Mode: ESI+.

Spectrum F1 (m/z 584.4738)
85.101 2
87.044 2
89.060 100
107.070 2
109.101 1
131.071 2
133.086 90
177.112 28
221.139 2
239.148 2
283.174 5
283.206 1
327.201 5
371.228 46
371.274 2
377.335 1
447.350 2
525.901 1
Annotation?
[M+NH4]+ of C30H62O9; a weak lead is CCCCCCCCCCCCCCOCCOCCOCCOCCOCCOCCOCCOCCO or something close to it. Elutes at 11.3 min.
Peak assignments: 89.060 = C4H9O2+; 133.086 = C6H13O3+; 177.112 = C8H17O4+; 327.201 = C14H31O8+; 371.228 = C16H35O9+
Chance of each structure for C30H62O9 [M+NH4]+: CCCCCCCCCCCCCCOCCOCCOCCOCCOCCOCCOCCOCCO (0.60); none of these (0.40)

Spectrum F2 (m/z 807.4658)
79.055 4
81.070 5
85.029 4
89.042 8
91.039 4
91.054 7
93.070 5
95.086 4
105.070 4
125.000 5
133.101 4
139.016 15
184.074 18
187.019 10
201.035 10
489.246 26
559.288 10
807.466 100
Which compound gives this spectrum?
Small ions: 133.101 C10H13+, 105.070 C8H9+, 95.086 C7H11+, 93.070 C7H9+, 91.054 C7H7+, 91.039 C3H7O3+, 85.029 C4H5O2+, 81.070 C6H9+, 79.055 C6H7+. Often a marker: 91.054 (benzyl or tropylium); isomers are possible. Elutes at 10.9 min.

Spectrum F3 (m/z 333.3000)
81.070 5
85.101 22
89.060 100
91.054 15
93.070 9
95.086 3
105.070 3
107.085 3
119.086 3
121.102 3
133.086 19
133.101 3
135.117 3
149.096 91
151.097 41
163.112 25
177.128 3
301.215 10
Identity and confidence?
Likely formula C19H40O4 ([M+H]+, ion C19H41O4+). Class: Organooxygen compounds. This scan alone may not settle the call. Elutes at 11.1 min.
Peak assignments: 81.070 = C6H9+; 85.101 = C6H13+; 91.054 = C7H7+; 93.070 = C7H9+; 151.097 = C6H15O4+
Chance of each structure for C19H40O4 [M+H]+: 2-[2-(2-tridecoxyethoxy)ethoxy]ethanol, CCCCCCCCCCCCCOCCOCCOCCO (0.15); none of these (0.85)

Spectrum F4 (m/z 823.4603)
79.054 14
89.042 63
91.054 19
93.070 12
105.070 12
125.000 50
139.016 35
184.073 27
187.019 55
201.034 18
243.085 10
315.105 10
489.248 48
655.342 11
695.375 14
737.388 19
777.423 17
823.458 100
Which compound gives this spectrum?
Small ions: 105.070 C8H9+, 93.070 C7H9+, 91.054 C7H7+, 79.054 C6H7+. Often a marker: 91.054 (benzyl or tropylium); isomers are possible. Elutes at 10.9 min.

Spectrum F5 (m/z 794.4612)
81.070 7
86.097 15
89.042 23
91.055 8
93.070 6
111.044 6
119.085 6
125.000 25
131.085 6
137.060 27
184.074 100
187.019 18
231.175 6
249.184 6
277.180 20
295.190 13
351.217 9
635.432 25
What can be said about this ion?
A weak lead: PS 36:7;O, C42H68NO11P, [M+H]+. Elutes at 10.6 min.
Peak assignments: 81.070 = C6H9+; 86.097 = C5H12N+; 91.055 = C7H7+; 93.070 = C7H9+; 111.044 = C6H7O2+; 119.085 = C9H11+; 125.000 = C2H6O4P+; 131.085 = C10H11+; 137.060 = C8H9O2+; 184.074 = C5H15NO4P+; 231.175 = C16H23O+; 249.184 = C16H25O2+; 277.180 = C17H25O3+; 295.190 = C17H27O4+; 351.217 = C20H31O5+; 635.432 = C40H59O6+

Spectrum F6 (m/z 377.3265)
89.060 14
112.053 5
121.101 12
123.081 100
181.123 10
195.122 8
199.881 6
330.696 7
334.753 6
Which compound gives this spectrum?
Likely formula C21H44O5 ([M+H]+, ion C21H45O5+). This scan alone may not settle the call. Elutes at 11.2 min.
Peak assignments: 121.101 = C9H13+; 123.081 = C8H11O+; 181.123 = C11H17O2+
Chance of each structure for C21H44O5 [M+H]+: 2-[2-[2-(2-tridecoxyethoxy)ethoxy]ethoxy]ethanol, CCCCCCCCCCCCCOCCOCCOCCOCCO (0.38); 2-[2-[2-[2-(11-methyldodecoxy)ethoxy]ethoxy]ethoxy]ethanol, CC(C)CCCCCCCCCCOCCOCCOCCOCCO (0.03); none of these (0.59)

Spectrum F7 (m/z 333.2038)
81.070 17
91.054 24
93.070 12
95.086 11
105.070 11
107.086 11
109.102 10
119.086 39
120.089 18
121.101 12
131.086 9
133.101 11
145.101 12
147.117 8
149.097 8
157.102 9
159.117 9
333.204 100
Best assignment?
Best ion formula, uncertain: C18H30NaO4+. The call may need more than this one scan. Elutes at 10.5 min.
Peak assignments: 81.070 = C6H9+; 91.054 = C7H7+; 93.070 = C7H9+; 95.086 = C7H11+; 105.070 = C8H9+; 107.086 = C8H11+; 109.102 = C8H13+; 119.086 = C9H11+; 121.101 = C9H13+; 131.086 = C10H11+; 133.101 = C10H13+; 145.101 = C11H13+; 147.117 = C11H15+; 149.097 = C10H13O+; 157.102 = C12H13+; 159.117 = C12H15+; 333.204 = precursor

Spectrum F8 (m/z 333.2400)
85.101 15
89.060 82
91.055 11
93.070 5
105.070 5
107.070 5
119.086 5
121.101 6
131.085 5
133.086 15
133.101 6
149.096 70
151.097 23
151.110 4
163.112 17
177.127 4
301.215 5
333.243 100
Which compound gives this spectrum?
Best ion formula, uncertain: C21H33O3+. Elutes at 11.1 min.
Peak assignments: 85.101 = C6H13+; 91.055 = C7H7+; 93.070 = C7H9+; 105.070 = C8H9+; 107.070 = C4H11O3+; 119.086 = C9H11+; 121.101 = C9H13+; 131.085 = C10H11+; 133.101 = C10H13+; 149.096 = C10H13O+; 163.112 = C11H15O+; 177.127 = C12H17O+; 333.243 = precursor

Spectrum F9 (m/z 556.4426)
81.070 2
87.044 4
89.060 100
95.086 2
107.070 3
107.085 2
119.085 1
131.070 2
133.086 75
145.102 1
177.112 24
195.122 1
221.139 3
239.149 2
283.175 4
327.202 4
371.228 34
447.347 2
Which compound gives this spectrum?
[M+NH4]+ of C28H58O9; probably Octaethylene glycol monododecyl ether, CCCCCCCCCCCCOCCOCCOCCOCCOCCOCCOCCOCCO or a near isomer. Elutes at 10.8 min.
Peak assignments: 89.060 = C4H9O2+; 133.086 = C6H13O3+; 177.112 = C8H17O4+; 283.175 = C12H27O7+; 371.228 = C16H35O9+
Chance of each structure for C28H58O9 [M+NH4]+: Octaethylene glycol monododecyl ether, CCCCCCCCCCCCOCCOCCOCCOCCOCCOCCOCCOCCO (0.74); none of these (0.26)

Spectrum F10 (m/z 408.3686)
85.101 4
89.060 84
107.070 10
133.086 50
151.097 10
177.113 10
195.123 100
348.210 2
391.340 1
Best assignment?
[M+NH4]+ of C22H46O5; a weak lead is 2-[2-[2-(2-tetradecoxyethoxy)ethoxy]ethoxy]ethanol, CCCCCCCCCCCCCCOCCOCCOCCOCCO or something close to it. Elutes at 11.3 min.
Peak assignments: 85.101 = C6H13+; 107.070 = C4H11O3+; 151.097 = C6H15O4+; 195.123 = C8H19O5+
Chance of each structure for C22H46O5 [M+NH4]+: 2-[2-[2-(2-tetradecoxyethoxy)ethoxy]ethoxy]ethanol, CCCCCCCCCCCCCCOCCOCCOCCOCCO (0.64); none of these (0.36)

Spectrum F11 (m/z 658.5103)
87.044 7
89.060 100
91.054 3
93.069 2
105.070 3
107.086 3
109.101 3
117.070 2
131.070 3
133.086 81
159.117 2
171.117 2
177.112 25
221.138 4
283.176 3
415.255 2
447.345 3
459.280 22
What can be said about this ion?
Likely formula C33H68O11 ([M+NH4]+, ion C33H72NO11+). Class: Organooxygen compounds. Elutes at 11.0 min.
Peak assignments: 87.044 = C4H7O2+; 89.060 = C4H9O2+; 133.086 = C6H13O3+; 177.112 = C8H17O4+; 459.280 = C20H43O11+
Chance of each structure for C33H68O11 [M+NH4]+: C13-Alcohol-10-ethoxylate, CCCCCCCCCCCCCOCCOCCOCCOCCOCCOCCOCCOCCOCCOCCO (0.23); CCCCCCCCCCCC(C)OCCOCCOCCOCCOCCOCCOCCOCCOCCOCCO (0.20); CC(C)CCCCCCCCCCOCCOCCOCCOCCOCCOCCOCCOCCOCCOCCO (0.05); none of these (0.52)

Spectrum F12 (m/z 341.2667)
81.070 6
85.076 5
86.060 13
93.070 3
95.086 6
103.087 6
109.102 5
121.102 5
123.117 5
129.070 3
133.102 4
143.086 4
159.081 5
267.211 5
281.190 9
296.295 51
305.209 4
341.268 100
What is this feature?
The ion is C18H38NaO4+. This ion alone may not settle the call. Elutes at 10.9 min.

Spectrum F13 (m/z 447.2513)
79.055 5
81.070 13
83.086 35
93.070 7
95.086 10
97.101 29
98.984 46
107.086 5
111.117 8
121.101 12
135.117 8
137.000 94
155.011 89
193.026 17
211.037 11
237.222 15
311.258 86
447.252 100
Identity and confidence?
Best ion formula, uncertain: C22H40O7P+. Elutes at 10.4 min.
Peak assignments: 79.055 = C6H7+; 81.070 = C6H9+; 83.086 = C6H11+; 93.070 = C7H9+; 95.086 = C7H11+; 97.101 = C7H13+; 98.984 = H4O4P+; 107.086 = C8H11+; 111.117 = C8H15+; 121.101 = C9H13+; 135.117 = C10H15+; 137.000 = C3H6O4P+; 155.011 = C3H8O5P+; 193.026 = C6H10O5P+; 211.037 = C6H12O6P+; 237.222 = C16H29O+; 311.258 = C19H35O3+; 447.252 = precursor

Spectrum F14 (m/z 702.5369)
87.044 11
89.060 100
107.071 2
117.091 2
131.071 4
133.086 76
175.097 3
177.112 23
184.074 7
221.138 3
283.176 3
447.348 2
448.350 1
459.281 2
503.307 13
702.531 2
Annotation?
Best ion formula, uncertain: C35H76NO12+. Elutes at 11.0 min.
Peak assignments: 87.044 = C4H7O2+; 89.060 = C4H9O2+; 131.071 = C6H11O3+; 133.086 = C6H13O3+; 177.112 = C8H17O4+; 503.307 = C22H47O12+; 702.531 = precursor
Chance of each structure for C35H72O12 [M+NH4]+: CCCCCCCCCCCCCOCCOCCOCCOCCOCCOCCOCCOCCOCCOCCOCCO (0.41); none of these (0.59)

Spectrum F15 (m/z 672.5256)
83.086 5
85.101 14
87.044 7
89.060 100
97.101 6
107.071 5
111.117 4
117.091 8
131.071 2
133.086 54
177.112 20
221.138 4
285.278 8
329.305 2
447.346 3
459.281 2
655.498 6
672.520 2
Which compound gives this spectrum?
Likely formula C34H70O11 ([M+NH4]+, ion C34H74NO11+). Elutes at 11.3 min.
Peak assignments: 83.086 = C6H11+; 85.101 = C6H13+; 87.044 = C4H7O2+; 89.060 = C4H9O2+; 97.101 = C7H13+; 107.071 = C4H11O3+; 117.091 = C6H13O2+; 133.086 = C6H13O3+; 177.112 = C8H17O4+; 285.278 = C18H37O2+; 655.498 = C34H71O11+; 672.520 = precursor
Chance of each structure for C34H70O11 [M+NH4]+: CCCCCCCCCCCCCCOCCOCCOCCOCCOCCOCCOCCOCCOCCOCCO (0.28); CCCCCCCCCCCCC(C)OCCOCCOCCOCCOCCOCCOCCOCCOCCOCCO (in silico) (0.05); none of these (0.67)

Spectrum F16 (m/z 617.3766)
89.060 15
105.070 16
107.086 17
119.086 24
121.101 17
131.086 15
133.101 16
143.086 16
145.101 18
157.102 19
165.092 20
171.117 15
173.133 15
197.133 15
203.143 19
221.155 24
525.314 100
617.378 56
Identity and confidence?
Small ions: 173.133 C13H17+, 171.117 C13H15+, 165.092 C10H13O2+, 157.102 C12H13+, 145.101 C11H13+, 143.086 C11H11+, 133.101 C10H13+, 131.086 C10H11+, 121.101 C9H13+, 119.086 C9H11+, 107.086 C8H11+, 105.070 C8H9+, 89.060 C4H9O2+. Elutes at 10.6 min.

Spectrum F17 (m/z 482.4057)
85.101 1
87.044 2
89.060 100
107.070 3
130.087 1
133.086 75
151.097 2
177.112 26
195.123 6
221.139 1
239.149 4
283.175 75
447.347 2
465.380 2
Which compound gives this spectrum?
Likely formula C25H52O7 ([M+NH4]+, ion C25H56NO7+). Elutes at 11.1 min.
Peak assignments: 195.123 = C8H19O5+; 239.149 = C10H23O6+; 283.175 = C12H27O7+
Chance of each structure for C25H52O7 [M+NH4]+: CCCCCCCCCCCCCOCCOCCOCCOCCOCCOCCO (0.27); CCCCCCCCCCCC(C)OCCOCCOCCOCCOCCOCCO (in silico) (0.08); none of these (0.65)

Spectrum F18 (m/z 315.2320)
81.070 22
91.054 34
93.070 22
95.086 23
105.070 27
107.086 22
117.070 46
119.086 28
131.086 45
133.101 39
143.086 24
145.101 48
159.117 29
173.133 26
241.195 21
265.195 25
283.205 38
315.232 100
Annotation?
A weak lead: FA 20:5;O methyl ester, C21H32O3, [M+H-H2O]+. Elutes at 10.8 min.
Peak assignments: 81.070 = C6H9+; 91.054 = C7H7+; 93.070 = C7H9+; 95.086 = C7H11+; 105.070 = C8H9+; 107.086 = C8H11+; 117.070 = C9H9+; 119.086 = C9H11+; 131.086 = C10H11+; 133.101 = C10H13+; 143.086 = C11H11+; 145.101 = C11H13+; 159.117 = C12H15+; 173.133 = C13H17+; 241.195 = C18H25+; 265.195 = C20H25+; 283.205 = C20H27O+; 315.232 = precursor

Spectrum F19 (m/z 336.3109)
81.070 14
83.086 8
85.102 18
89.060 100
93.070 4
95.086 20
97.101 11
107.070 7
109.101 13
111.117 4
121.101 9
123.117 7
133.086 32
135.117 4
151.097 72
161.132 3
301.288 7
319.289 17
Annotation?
[M+NH4]+ of C18H38O4; probably Triethylene Glycol Monododecyl Ether, CCCCCCCCCCCCOCCOCCOCCO or a near isomer. Elutes at 10.9 min.
Peak assignments: 81.070 = C6H9+; 83.086 = C6H11+; 85.102 = C6H13+; 95.086 = C7H11+; 97.101 = C7H13+; 107.070 = C4H11O3+; 109.101 = C8H13+; 121.101 = C9H13+; 123.117 = C9H15+; 151.097 = C6H15O4+
Chance of each structure for C18H38O4 [M+NH4]+: Triethylene Glycol Monododecyl Ether, CCCCCCCCCCCCOCCOCCOCCO (0.77); 2-[2-[2-(3-methylundecoxy)ethoxy]ethoxy]ethanol, CCCCCCCCC(C)CCOCCOCCOCCO (0.03); none of these (0.20)

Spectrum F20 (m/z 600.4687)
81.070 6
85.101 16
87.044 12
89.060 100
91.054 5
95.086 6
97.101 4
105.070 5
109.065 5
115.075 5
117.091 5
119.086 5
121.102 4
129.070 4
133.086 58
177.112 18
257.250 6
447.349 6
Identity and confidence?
[M+NH4]+ of C30H62O10; probably Polidocanol, CCCCCCCCCCCCOCCOCCOCCOCCOCCOCCOCCOCCOCCO or a near isomer. Elutes at 10.9 min.
Peak assignments: 81.070 = C6H9+; 85.101 = C6H13+; 87.044 = C4H7O2+; 89.060 = C4H9O2+; 91.054 = C7H7+; 95.086 = C7H11+; 97.101 = C7H13+; 105.070 = C8H9+; 109.065 = C7H9O+; 115.075 = C6H11O2+; 117.091 = C6H13O2+; 119.086 = C9H11+; 121.102 = C9H13+; 129.070 = C10H9+; 133.086 = C6H13O3+; 177.112 = C8H17O4+
Chance of each structure for C30H62O10 [M+NH4]+: Polidocanol, CCCCCCCCCCCCOCCOCCOCCOCCOCCOCCOCCOCCOCCO (0.27); none of these (0.73)

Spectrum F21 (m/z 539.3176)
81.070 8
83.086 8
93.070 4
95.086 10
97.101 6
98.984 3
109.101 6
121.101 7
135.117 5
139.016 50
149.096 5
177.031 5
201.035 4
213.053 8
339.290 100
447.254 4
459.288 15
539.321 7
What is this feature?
Best ion formula, uncertain: C26H52O7PS+. Elutes at 10.3 min.
Peak assignments: 81.070 = C6H9+; 83.086 = C6H11+; 93.070 = C7H9+; 95.086 = C7H11+; 97.101 = C7H13+; 109.101 = C8H13+; 121.101 = C9H13+; 135.117 = C10H15+; 139.016 = C3H8O4P+; 149.096 = C10H13O+; 177.031 = C6H10O4P+; 201.035 = C5H14O4PS+; 213.053 = C6H14O6P+; 339.290 = C21H39O3+; 459.288 = C24H44O6P+; 539.321 = precursor

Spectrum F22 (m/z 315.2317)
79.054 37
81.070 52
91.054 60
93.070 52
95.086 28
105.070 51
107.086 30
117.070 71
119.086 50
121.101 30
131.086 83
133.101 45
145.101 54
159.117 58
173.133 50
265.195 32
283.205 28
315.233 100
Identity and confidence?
A weak lead: FA 20:5;O methyl ester, C21H32O3, [M+H-H2O]+. Elutes at 11.2 min.
Peak assignments: 79.054 = C6H7+; 81.070 = C6H9+; 91.054 = C7H7+; 93.070 = C7H9+; 95.086 = C7H11+; 105.070 = C8H9+; 107.086 = C8H11+; 117.070 = C9H9+; 119.086 = C9H11+; 121.101 = C9H13+; 131.086 = C10H11+; 133.101 = C10H13+; 145.101 = C11H13+; 159.117 = C12H15+; 173.133 = C13H17+; 265.195 = C20H25+; 315.233 = precursor

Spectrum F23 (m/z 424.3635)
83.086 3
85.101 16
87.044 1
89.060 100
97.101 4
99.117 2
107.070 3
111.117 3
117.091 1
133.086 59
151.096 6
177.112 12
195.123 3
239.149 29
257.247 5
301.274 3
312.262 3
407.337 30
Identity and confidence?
[M+NH4]+ of C22H46O6; probably Laureth-5, CCCCCCCCCCCCOCCOCCOCCOCCOCCO or a near isomer. Elutes at 10.9 min.
Peak assignments: 85.101 = C6H13+; 97.101 = C7H13+; 151.096 = C6H15O4+; 239.149 = C10H23O6+; 407.337 = C22H47O6+
Chance of each structure for C22H46O6 [M+NH4]+: Laureth-5, CCCCCCCCCCCCOCCOCCOCCOCCOCCO (0.82); none of these (0.18)

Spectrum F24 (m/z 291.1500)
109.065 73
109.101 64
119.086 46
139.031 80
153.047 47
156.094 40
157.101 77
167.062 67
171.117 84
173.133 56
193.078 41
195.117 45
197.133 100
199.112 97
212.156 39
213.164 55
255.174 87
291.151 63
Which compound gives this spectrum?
Precursor loses HCl to 255.174. Small ions: 173.133 C13H17+, 171.117 C13H15+, 157.101 C12H13+, 119.086 C9H11+, 109.101 C8H13+, 109.065 C7H9O+. Elutes at 10.9 min.

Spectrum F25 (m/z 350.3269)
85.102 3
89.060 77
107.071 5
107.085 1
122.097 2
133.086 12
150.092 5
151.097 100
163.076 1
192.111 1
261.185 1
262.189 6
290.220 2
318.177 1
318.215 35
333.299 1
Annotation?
[M+NH4]+ of C19H40O4; a weak lead is 2-[2-(2-tridecoxyethoxy)ethoxy]ethanol, CCCCCCCCCCCCCOCCOCCOCCO or something close to it. Class: Organooxygen compounds. Elutes at 11.1 min.
Peak assignments: 107.071 = C4H11O3+; 151.097 = C6H15O4+
Chance of each structure for C19H40O4 [M+NH4]+: 2-[2-(2-tridecoxyethoxy)ethoxy]ethanol, CCCCCCCCCCCCCOCCOCCOCCO (0.43); 2-[2-[2-(11-methyldodecoxy)ethoxy]ethoxy]ethanol, CC(C)CCCCCCCCCCOCCOCCOCCO (0.03); none of these (0.54)

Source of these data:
Sample origin: Pseudo-nitzschia delicatissima
Instrument: Q-Exactive
Sample: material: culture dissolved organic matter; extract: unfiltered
Dataset: Pseudonitzschia Metabolomes
Tags: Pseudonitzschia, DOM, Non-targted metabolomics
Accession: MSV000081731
